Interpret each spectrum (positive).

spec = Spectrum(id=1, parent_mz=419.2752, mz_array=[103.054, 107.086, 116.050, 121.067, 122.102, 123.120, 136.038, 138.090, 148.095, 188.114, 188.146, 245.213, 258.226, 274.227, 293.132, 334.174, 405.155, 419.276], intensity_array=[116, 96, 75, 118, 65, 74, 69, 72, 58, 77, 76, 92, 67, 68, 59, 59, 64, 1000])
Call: Tentative composition C25H39O5+. Another ion of the same compound would help confirm this. Observed at 444 s.

spec = Spectrum(id=2, parent_mz=283.2614, mz_array=[77.040, 79.052, 81.070, 83.053, 91.054, 93.071, 94.076, 95.087, 97.064, 97.102, 107.085, 109.102, 110.104, 111.082, 121.102, 125.096, 135.116, 149.132], intensity_array=[180, 237, 292, 212, 294, 1000, 152, 958, 705, 318, 687, 813, 159, 368, 742, 143, 525, 287], assignment=["", "C6H7+", "C6H9+", "", "C7H7+", "C7H9+", "", "C7H11+", "C6H9O+", "C7H13+", "C8H11+", "C8H13+", "", "", "C9H13+", "C8H13O+", "C10H15+", "C11H17+"])
Call: Ion C18H35O2+, likely [M+H]+ of C18H34O2; structure open. Observed at 449 s.

spec = Spectrum(id=3, parent_mz=458.2856, mz_array=[109.102, 119.048, 123.080, 137.093, 153.053, 155.036, 165.088, 179.064, 187.156, 191.161, 209.085, 213.176, 249.221, 251.131, 281.097, 295.120, 440.264, 458.282], intensity_array=[69, 47, 49, 90, 48, 48, 81, 87, 47, 58, 50, 48, 61, 55, 56, 67, 104, 1000], assignment=["C8H13+", "C8H7O+", "C8H11O+", "C7H14NaO+", "C8H9O3+", "", "C8H14NaO2+", "", "", "", "", "", "C17H29O+", "", "", "", "", "C25H41NNaO5+ (precursor)"])
Call: Ion C25H41NNaO5+, likely [M+Na]+ of C25H41NO5; structure open. Another ion of the same compound would help confirm this. Observed at 452 s.

spec = Spectrum(id=4, parent_mz=418.2940, mz_array=[95.085, 108.045, 109.102, 136.039, 137.059, 152.033, 154.048, 162.019, 180.027, 189.087, 204.062, 207.099, 222.074, 232.098, 246.109, 250.108, 264.120, 274.142], intensity_array=[82, 225, 84, 1000, 943, 449, 205, 70, 98, 76, 101, 62, 68, 97, 94, 93, 83, 61], assignment=["C7H11+", "C6H6NO+", "C8H13+", "C7H6NO2+", "C8H9O2+", "C7H6NO3+", "C7H8NO3+", "", "", "", "", "C12H15O3+", "C11H12NO4+", "C13H14NO3+", "", "C13H16NO4+", "C14H18NO4+", "C16H20NO3+"])
Call: Probably FA 18:1 amide of 5-aminosalicylic acid, C25H39NO4, as [M+H]+. Observed at 450 s.

spec = Spectrum(id=5, parent_mz=735.5903, mz_array=[135.116, 149.132, 151.111, 175.147, 177.158, 181.120, 195.137, 196.142, 205.193, 209.152, 235.169, 245.221, 249.181, 323.272, 341.285, 358.193, 359.291, 360.289], intensity_array=[113, 143, 65, 87, 59, 58, 181, 74, 67, 68, 63, 62, 72, 172, 177, 71, 1000, 218], assignment=["C10H15+", "C11H17+", "C10H15O+", "C13H19+", "", "C11H17O2+", "C12H19O2+", "", "C15H25+", "C13H21O2+", "C15H23O2+", "", "", "C24H35+", "C24H37O+", "", "C24H39O2+", ""])
Call: [M+H]+ of C48H78O5; a weak lead is CC(CCC(=O)OC1CCC2(C)C(CCC3C2CCC2(C)C(C(C)CCC(=O)O)CCC32)C1)C1CCC2C3CCC4CC(O)CCC4(C)C3CCC12C or something close to it. Observed at 438 s.
Chance of each structure for C48H78O5 [M+H]+: CC(CCC(=O)OC1CCC2(C)C(CCC3C2CCC2(C)C(C(C)CCC(=O)O)CCC32)C1)C1CCC2C3CCC4CC(O)CCC4(C)C3CCC12C 0.20; CC(CCC(=O)OC(=O)CCC(C)C1CCC2C3CCC4CC(O)CCC4(C)C3CCC12C)C1CCC2C3CCC4CC(O)CCC4(C)C3CCC12C 0.12; none of these 0.68

spec = Spectrum(id=6, parent_mz=1023.6674, mz_array=[341.285, 494.327, 495.331, 496.335, 512.338, 513.341, 514.344, 1023.669], intensity_array=[57, 685, 258, 42, 1000, 360, 66, 26], assignment=["C24H37O+", "", "", "", "", "", "", "C62H91N2O10+ (precursor)"])
Call: Tentative composition C62H91N2O10+. Observed at 441 s.

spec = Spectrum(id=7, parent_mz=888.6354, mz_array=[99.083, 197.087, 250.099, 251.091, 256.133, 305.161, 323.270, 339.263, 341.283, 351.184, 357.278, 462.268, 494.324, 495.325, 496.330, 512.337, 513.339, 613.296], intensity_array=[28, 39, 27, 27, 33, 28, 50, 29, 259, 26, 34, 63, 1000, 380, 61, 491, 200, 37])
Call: Tentative composition C54H88NaO8+. The selected precursor is its M+1 isotope peak. Observed at 445 s.

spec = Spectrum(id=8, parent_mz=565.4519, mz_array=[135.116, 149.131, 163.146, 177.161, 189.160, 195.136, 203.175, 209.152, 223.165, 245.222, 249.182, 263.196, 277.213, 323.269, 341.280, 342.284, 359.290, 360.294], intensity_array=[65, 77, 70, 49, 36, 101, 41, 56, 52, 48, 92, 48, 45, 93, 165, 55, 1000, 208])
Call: Formula candidates: C33H61N2O5+ (92% of fragment height). Observed at 437 s.

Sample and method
Listed for the study as a whole: Homo sapiens, Bacteria
Acquired on: Orbitrap Fusion
Preparation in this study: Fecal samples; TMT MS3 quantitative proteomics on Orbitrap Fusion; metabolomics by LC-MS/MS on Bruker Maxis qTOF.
Project: UC Severity Multiomics MSV000082094
Keywords: Ulcerative Colitis, Metaproteomics, Quantitative Proteomics
Repository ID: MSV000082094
